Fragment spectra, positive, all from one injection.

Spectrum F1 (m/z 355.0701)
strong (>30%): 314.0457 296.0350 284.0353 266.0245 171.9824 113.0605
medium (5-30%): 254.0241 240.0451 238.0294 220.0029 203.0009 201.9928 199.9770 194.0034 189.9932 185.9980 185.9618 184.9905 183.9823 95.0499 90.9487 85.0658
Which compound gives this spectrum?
Small ions: 113.0605 C6H9O2+, 95.0499 C6H7O+, 85.0658 C5H9O+. tR 1.3 min.

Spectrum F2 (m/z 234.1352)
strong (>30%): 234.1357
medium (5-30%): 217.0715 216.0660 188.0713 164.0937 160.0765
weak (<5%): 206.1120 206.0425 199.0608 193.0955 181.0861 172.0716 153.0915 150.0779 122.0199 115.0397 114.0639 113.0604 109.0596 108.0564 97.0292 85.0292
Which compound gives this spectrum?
Tentative composition C11H16N5O+. This scan alone may not settle the call. tR 1.3 min.

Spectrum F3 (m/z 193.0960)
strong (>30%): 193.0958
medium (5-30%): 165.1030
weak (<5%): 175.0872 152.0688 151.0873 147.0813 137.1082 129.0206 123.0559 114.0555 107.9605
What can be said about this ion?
Small ions: 165.1030 C9H13N2O+, 151.0873 C8H11N2O+, 137.1082 C8H13N2+, 114.0555 C5H8NO2+. tR 1.2 min.

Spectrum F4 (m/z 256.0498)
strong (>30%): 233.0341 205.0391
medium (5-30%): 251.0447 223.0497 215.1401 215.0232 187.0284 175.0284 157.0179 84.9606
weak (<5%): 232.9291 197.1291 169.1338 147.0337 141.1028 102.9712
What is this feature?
Reads as metal adduct ion. (p = 0.74). tR 1.3 min.

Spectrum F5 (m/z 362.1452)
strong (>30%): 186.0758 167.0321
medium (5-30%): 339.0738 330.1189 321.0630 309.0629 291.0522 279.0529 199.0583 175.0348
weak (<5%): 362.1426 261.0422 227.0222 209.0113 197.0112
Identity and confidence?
Neutral losses: CH4O to 330.1189. Ion C14H21N5NaO5+, likely [M+Na]+ of C14H21N5O5; structure open. This ion alone may not settle the call. (p = 0.85). tR 1.3 min.

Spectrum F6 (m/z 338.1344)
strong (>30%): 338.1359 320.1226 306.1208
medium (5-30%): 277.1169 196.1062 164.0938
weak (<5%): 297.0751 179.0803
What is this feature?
Small ions: 164.0938 C7H10N5+. Ranked ion formulas (unconfirmed): C13H21N3NaO6+, score 0.12. tR 1.3 min.

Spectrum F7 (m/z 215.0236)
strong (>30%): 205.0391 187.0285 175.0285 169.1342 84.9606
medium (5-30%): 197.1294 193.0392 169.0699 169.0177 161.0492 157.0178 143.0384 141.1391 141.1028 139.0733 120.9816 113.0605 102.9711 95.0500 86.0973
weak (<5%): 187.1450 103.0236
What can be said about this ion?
Reads as metal adduct ion. (p = 0.55). tR 1.4 min.

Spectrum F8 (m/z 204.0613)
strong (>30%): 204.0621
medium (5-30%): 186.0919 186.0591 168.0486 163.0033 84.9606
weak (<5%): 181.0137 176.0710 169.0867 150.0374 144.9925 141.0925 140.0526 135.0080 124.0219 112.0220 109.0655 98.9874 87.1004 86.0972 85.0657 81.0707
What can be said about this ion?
No annotation. tR 1.4 min.

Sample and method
Sample origin: Epicoccum nigrum
Mass spectrometer: Q Exactive
Preparation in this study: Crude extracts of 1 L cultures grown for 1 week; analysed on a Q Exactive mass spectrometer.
Sample: time: 1 week; material: crude extract of culture; setting: dark; strain: cf0051
Title: Florida Citrus Strains crude extracts - 02212020
Keywords: citrus
MassIVE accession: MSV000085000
